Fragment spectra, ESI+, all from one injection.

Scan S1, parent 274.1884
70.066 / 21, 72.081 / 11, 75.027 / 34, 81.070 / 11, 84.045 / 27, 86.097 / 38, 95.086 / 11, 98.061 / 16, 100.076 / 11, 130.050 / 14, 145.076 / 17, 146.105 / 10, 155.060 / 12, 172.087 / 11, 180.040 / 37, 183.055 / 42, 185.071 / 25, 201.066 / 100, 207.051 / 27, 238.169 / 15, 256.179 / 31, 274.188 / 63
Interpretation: Neutral losses: H2O to 256.179. Small ions: 100.076 C5H10NO+, 98.061 C5H8NO+, 95.086 C7H11+, 86.097 C5H12N+, 84.045 C4H6NO+, 81.070 C6H9+. Often a marker: 86.097 (leucine or isoleucine immonium), 84.045 (glutamate or glutamine fragment); isomers are possible. RT = 9.3 min

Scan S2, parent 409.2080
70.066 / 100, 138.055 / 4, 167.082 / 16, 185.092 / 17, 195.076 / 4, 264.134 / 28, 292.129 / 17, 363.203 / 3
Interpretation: Likely formula C19H28N4O6 ([M+H]+, ion C19H29N4O6+). Class: Carboxylic acids and derivatives. Confidence 0.75. RT = 9.3 min.
Fragment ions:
70.066 C4H8N+
167.082 C8H11N2O2+
185.092 C8H13N2O3+
264.134 C13H18N3O3+
292.129 C14H18N3O4+

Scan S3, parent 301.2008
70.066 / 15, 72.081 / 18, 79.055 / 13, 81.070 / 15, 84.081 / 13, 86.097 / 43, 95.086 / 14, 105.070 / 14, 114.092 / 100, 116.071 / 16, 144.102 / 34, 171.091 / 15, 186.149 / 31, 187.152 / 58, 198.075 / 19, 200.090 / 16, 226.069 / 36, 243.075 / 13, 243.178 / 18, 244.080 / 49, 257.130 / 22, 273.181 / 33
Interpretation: Small ions: 114.092 C6H12NO+, 105.070 C8H9+, 95.086 C7H11+, 86.097 C5H12N+, 84.081 C5H10N+, 81.070 C6H9+, 79.055 C6H7+. Often a marker: 86.097 (leucine or isoleucine immonium); isomers are possible. RT = 9.3 min

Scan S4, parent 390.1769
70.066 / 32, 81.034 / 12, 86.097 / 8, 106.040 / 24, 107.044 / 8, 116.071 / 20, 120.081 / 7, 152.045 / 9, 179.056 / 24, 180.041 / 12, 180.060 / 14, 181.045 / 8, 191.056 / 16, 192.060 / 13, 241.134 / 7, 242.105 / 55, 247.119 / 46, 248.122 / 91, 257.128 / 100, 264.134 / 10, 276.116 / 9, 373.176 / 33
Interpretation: Ion formula probably C18H24N5O5+. Confidence 0.58. RT = 9.3 min.
Fragment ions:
70.066 C4H8N+
81.034 C5H5O+
86.097 C5H12N+
106.040 C5H4N3+
116.071 C5H10NO2+
120.081 C8H10N+
152.045 C6H6N3O2+
179.056 C7H7N4O2+
180.041 C7H6N3O3+
191.056 C8H7N4O2+
241.134 C15H17N2O+
242.105 C12H12N5O+
247.119 C12H15N4O2+
257.128 C15H17N2O2+
264.134 C13H18N3O3+
373.176 C18H23N5O4+•

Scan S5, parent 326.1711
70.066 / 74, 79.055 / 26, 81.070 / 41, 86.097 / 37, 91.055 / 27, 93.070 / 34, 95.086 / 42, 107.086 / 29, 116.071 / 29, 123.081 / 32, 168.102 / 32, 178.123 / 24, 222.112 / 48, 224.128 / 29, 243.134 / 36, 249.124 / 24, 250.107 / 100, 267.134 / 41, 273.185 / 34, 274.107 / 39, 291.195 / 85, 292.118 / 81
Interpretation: Ion formula probably C15H24N3O5+. This spectrum alone may not be enough to confirm it. Confidence 0.72. RT = 9.4 min.
Fragment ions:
70.066 C4H8N+
79.055 C6H7+
81.070 C6H9+
86.097 C5H12N+
91.055 C7H7+
93.070 C7H9+
95.086 C7H11+
107.086 C8H11+
116.071 C5H10NO2+
123.081 C8H11O+
168.102 C9H14NO2+
178.123 C11H16NO+
222.112 C12H16NO3+
224.128 C12H18NO3+
243.134 C11H19N2O4+ loss of C4H5NO
249.124 C13H17N2O3+ loss of C2H7NO2
250.107 C13H16NO4+ loss of C2H8N2O
267.134 C13H19N2O4+ loss of C2H5NO

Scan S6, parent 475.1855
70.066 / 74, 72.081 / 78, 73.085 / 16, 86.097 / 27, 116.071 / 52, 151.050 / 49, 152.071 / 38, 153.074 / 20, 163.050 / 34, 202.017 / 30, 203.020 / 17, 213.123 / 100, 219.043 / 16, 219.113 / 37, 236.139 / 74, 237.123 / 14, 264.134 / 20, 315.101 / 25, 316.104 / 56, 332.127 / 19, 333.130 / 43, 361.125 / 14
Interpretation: Small ions: 163.050 C8H7N2O2+, 152.071 C8H10NO2+, 151.050 C7H7N2O2+, 116.071 C5H10NO2+, 86.097 C5H12N+. RT = 9.4 min

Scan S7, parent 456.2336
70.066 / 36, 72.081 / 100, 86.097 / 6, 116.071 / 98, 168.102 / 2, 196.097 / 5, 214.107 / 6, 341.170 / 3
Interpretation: Small ions: 116.071 C5H10NO2+, 86.097 C5H12N+. RT = 9.4 min

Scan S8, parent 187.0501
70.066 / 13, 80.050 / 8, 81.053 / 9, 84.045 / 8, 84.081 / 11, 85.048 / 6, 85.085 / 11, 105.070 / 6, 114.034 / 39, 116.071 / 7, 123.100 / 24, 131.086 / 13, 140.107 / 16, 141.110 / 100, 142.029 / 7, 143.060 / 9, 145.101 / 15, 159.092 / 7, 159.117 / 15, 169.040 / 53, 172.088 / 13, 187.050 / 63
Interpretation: Ion formula probably C10H7N2O2+. RT = 9.4 min

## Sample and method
Species named by the depositors: Streptomyces
Instrument: Q Exactive
Sample metadata: extract: methanol; genotype: wild type; medium: SY
Project: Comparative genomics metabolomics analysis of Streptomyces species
